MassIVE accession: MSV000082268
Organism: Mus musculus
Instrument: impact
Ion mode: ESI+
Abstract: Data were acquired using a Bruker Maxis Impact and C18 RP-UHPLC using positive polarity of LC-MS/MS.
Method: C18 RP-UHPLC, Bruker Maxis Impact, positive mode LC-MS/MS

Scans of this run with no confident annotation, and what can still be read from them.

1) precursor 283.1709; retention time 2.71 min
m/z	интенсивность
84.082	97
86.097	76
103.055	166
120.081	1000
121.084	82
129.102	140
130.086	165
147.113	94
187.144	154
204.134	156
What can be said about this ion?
Small ions: 103.055 C8H7+. No formula scored well. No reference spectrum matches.

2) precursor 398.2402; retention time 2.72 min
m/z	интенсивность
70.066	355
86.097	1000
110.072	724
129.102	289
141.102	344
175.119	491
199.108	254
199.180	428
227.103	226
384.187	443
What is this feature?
Small ions: 141.102 C7H13N2O+. No formula scored well. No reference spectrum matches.

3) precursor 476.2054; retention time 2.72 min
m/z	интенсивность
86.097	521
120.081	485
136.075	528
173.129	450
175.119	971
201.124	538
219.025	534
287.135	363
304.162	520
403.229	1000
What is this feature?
Small ions: 136.075 C8H10NO+. Possible markers: 136.075 (tyrosine immonium). No formula scored well. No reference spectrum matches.

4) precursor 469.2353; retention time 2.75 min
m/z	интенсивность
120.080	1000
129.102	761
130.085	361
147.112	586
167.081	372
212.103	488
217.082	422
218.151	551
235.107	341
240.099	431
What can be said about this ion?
Small ions: 167.081 C8H11N2O2+, 147.112 C6H15N2O2+. No formula scored well. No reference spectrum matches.

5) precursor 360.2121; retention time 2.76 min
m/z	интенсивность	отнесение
86.097	638	C5H12N+
102.056	490	C4H8NO2+
110.071	731	C5H8N3+
120.081	542
132.102	466	C6H14NO2+
183.112	376	C9H15N2O2+ loss of C7H15NO4
197.128	719	C10H17N2O2+ loss of C6H13NO4
201.124	745	C9H17N2O3+ loss of C7H13NO3
229.118	500	C10H17N2O4+ loss of C6H13NO2
243.133	1000	C11H19N2O4+ loss of C5H11NO2
Identity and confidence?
[M+H]+ of C16H29N3O6; a weak lead is Glu-Leu-Val, CC(C)CC(NC(=O)C(N)CCC(=O)O)C(=O)NC(C(=O)O)C(C)C or something close to it.
Ranked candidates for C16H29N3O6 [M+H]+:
Val-Glu-Leu, CC(C)CC(NC(=O)C(CCC(=O)O)NC(=O)C(N)C(C)C)C(=O)O 0.11
Glu-Leu-Val, CC(C)CC(NC(=O)C(N)CCC(=O)O)C(=O)NC(C(=O)O)C(C)C 0.06
Val-Glu-Ile, CCC(C)C(NC(=O)C(CCC(=O)O)NC(=O)C(N)C(C)C)C(=O)O 0.06
Glu-Val-Leu, CC(C)CC(NC(=O)C(NC(=O)C(N)CCC(=O)O)C(C)C)C(=O)O 0.04
Glu-Ile-Val, CCC(C)C(NC(=O)C(N)CCC(=O)O)C(=O)NC(C(=O)O)C(C)C 0.03
none of these 0.70

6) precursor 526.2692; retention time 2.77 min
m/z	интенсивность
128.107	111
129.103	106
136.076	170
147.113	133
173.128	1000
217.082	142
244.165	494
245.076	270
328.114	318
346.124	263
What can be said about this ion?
Small ions: 173.128 C8H17N2O2+, 147.113 C6H15N2O2+, 136.076 C8H10NO+, 128.107 C7H14NO+. Possible markers: 136.076 (tyrosine immonium). No formula scored well. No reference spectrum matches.

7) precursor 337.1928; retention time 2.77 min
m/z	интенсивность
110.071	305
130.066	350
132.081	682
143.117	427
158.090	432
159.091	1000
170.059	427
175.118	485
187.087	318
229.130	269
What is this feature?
Small ions: 159.091 C10H11N2+, 132.081 C9H10N+, 110.071 C5H8N3+. Possible markers: 159.091 (tryptophan immonium), 110.071 (histidine immonium). No formula scored well. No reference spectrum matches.

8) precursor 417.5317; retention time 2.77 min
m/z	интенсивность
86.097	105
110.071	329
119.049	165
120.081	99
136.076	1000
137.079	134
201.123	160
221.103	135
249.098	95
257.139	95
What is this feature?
Small ions: 136.076 C8H10NO+, 110.071 C5H8N3+, 86.097 C5H12N+. Possible markers: 136.076 (tyrosine immonium), 110.071 (histidine immonium). No formula scored well. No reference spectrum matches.

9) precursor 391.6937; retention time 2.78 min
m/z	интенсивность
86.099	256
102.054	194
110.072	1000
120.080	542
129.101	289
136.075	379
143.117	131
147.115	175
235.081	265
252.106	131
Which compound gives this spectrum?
Small ions: 102.054 C4H8NO2+. No formula scored well. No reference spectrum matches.

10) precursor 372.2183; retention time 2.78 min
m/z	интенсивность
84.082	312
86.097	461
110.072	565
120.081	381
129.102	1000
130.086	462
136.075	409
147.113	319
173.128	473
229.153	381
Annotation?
Small ions: 147.113 C6H15N2O2+, 130.086 C6H12NO2+. No formula scored well. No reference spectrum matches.

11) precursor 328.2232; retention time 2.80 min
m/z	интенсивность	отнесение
70.067	160
84.082	77
86.097	179	C5H12N+
110.071	149	C5H8N3+
120.081	209
129.102	111
136.075	272	C8H10NO+ loss of C8H20N2O3
175.118	96
215.139	1000	C10H19N2O3+ loss of C6H11NO
216.143	107
Identity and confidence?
[M+H]+ of C16H29N3O4; a weak lead is Ile-Pro-Val, CCC(C)C(N)C(=O)N1CCCC1C(=O)NC(C(=O)O)C(C)C or something close to it.
Ranked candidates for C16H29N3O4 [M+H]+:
Leu-Pro-Val, CC(C)CC(N)C(=O)N1CCCC1C(=O)NC(C(=O)O)C(C)C 0.27
Ile-Pro-Val, CCC(C)C(N)C(=O)N1CCCC1C(=O)NC(C(=O)O)C(C)C 0.23
none of these 0.50

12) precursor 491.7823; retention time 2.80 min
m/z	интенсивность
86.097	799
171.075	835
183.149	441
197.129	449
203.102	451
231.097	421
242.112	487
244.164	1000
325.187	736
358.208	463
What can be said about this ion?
No formula scored well. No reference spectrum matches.

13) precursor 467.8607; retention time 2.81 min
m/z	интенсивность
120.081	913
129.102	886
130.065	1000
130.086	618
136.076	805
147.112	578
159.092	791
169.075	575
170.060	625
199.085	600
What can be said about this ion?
Small ions: 159.092 C10H11N2+, 147.112 C6H15N2O2+, 136.076 C8H10NO+, 130.086 C6H12NO2+, 130.065 C9H8N+. Possible markers: 159.092 (tryptophan immonium), 136.076 (tyrosine immonium), 130.065 (indole methylene). No formula scored well. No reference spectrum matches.

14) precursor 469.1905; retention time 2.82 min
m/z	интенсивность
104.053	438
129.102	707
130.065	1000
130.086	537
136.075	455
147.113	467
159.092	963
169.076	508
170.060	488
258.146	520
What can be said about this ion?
Small ions: 159.092 C10H11N2+, 147.113 C6H15N2O2+, 130.086 C6H12NO2+, 130.065 C9H8N+. Possible markers: 159.092 (tryptophan immonium), 130.065 (indole methylene). No formula scored well. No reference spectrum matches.

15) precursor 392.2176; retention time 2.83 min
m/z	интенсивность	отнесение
70.066	303	C4H8N+
86.096	351	C5H12N+
110.071	413	C5H8N3+
120.080	379
129.101	251
136.075	312	C8H10NO+
175.118	177
255.144	177
279.133	1000	C14H19N2O4+ loss of C6H11NO
280.138	167
What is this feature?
Likely formula C20H29N3O5 ([M+H]+, ion C20H30N3O5+).
Ranked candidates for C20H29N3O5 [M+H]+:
Ile-Pro-Tyr, CCC(C)C(N)C(=O)N1CCCC1C(=O)NC(Cc1ccc(O)cc1)C(=O)O 0.06
Leu-Pro-Tyr, CC(C)CC(N)C(=O)N1CCCC1C(=O)NC(Cc1ccc(O)cc1)C(=O)O 0.06
none of these 0.88

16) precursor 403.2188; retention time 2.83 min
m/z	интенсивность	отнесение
72.082	306
86.097	500	C5H12N+
110.071	394	C5H8N3+
120.081	1000
129.103	519
136.076	462	C8H10NO+
143.118	379	C7H15N2O+
146.116	410
159.077	323	C6H11N2O3+
175.118	297	C6H15N4O2+
Which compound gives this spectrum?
Best ion formula, uncertain: C17H31N4O7+. This spectrum alone may not be enough to confirm it.

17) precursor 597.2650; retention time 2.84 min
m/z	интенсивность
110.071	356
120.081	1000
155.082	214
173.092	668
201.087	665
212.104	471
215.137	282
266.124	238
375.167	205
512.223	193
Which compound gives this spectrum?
Small ions: 173.092 C7H13N2O3+, 110.071 C5H8N3+. Possible markers: 110.071 (histidine immonium). No formula scored well. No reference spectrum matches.

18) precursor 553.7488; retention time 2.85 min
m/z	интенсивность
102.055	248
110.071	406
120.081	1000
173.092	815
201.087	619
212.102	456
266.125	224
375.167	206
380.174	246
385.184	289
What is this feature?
Small ions: 173.092 C7H13N2O3+, 110.071 C5H8N3+, 102.055 C4H8NO2+. Possible markers: 110.071 (histidine immonium). No formula scored well. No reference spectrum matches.

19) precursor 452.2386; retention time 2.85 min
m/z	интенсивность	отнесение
70.066	311
120.081	219
127.087	288	C6H11N2O+
136.075	1000	C8H10NO+
155.081	411	C7H11N2O2+
175.118	340
183.148	320
212.103	287	C9H14N3O3+
418.209	308
442.280	247
Annotation?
Best ion formula, uncertain: C20H35N3NaO7+. This ion alone may not settle the call.

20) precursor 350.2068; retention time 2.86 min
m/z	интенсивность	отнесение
86.097	115	C5H12N+
110.071	310	C5H8N3+
120.081	1000
121.085	80
129.103	61
136.076	374	C8H10NO+
159.113	192	C7H15N2O2+ loss of C11H13NO2
166.088	63
233.166	68
275.125	84
Identity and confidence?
Likely formula C18H27N3O4 ([M+H]+, ion C18H28N3O4+).
Ranked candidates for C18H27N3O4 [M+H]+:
Phe-Leu-Ala, CC(C)CC(NC(=O)C(N)Cc1ccccc1)C(=O)NC(C)C(=O)O 0.14
Phe-Ala-Ile, CCC(C)C(NC(=O)C(C)NC(=O)C(N)Cc1ccccc1)C(=O)O 0.07
Phe-Ile-Ala, CCC(C)C(NC(=O)C(N)Cc1ccccc1)C(=O)NC(C)C(=O)O 0.06
none of these 0.73

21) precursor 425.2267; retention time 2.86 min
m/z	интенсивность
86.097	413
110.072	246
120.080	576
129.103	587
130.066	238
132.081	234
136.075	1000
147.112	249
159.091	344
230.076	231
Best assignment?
Small ions: 159.091 C10H11N2+, 136.075 C8H10NO+, 132.081 C9H10N+, 86.097 C5H12N+. Possible markers: 159.091 (tryptophan immonium), 136.075 (tyrosine immonium), 86.097 (leucine or isoleucine immonium). No formula scored well. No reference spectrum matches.

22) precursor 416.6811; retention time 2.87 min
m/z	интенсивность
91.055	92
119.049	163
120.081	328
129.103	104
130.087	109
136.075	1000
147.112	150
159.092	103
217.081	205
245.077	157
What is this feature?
Small ions: 159.092 C10H11N2+, 147.112 C6H15N2O2+, 136.075 C8H10NO+, 130.087 C6H12NO2+. Possible markers: 136.075 (tyrosine immonium). No formula scored well. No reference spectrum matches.

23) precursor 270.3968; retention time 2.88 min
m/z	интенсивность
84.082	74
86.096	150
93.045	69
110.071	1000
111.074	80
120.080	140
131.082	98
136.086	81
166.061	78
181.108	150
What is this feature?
No formula scored well. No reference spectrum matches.

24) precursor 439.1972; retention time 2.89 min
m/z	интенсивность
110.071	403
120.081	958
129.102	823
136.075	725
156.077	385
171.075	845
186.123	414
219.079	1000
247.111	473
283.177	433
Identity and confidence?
Small ions: 136.075 C8H10NO+, 110.071 C5H8N3+. Possible markers: 136.075 (tyrosine immonium), 110.071 (histidine immonium). No formula scored well. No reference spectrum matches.

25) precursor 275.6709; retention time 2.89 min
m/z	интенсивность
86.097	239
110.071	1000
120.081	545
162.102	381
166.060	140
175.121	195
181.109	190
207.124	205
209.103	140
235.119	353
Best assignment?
No formula scored well. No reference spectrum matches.

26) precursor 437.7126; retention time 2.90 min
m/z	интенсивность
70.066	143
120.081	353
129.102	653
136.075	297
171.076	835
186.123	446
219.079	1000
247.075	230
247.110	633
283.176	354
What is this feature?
Small ions: 171.076 C7H11N2O3+. No formula scored well. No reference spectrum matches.

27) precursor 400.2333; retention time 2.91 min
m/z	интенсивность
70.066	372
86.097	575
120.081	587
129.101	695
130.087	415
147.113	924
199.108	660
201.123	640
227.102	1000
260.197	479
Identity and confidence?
Small ions: 147.113 C6H15N2O2+. No formula scored well. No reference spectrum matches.

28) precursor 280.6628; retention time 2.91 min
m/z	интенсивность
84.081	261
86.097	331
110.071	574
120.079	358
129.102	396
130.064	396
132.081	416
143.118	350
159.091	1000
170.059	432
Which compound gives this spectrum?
No formula scored well. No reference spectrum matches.

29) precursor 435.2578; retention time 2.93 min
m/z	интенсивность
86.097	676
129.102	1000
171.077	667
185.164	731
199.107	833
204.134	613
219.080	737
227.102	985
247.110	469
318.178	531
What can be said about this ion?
No formula scored well. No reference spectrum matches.

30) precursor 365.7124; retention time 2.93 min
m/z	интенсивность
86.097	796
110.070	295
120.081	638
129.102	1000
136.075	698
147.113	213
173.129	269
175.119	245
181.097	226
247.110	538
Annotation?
Small ions: 147.113 C6H15N2O2+. No formula scored well. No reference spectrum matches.
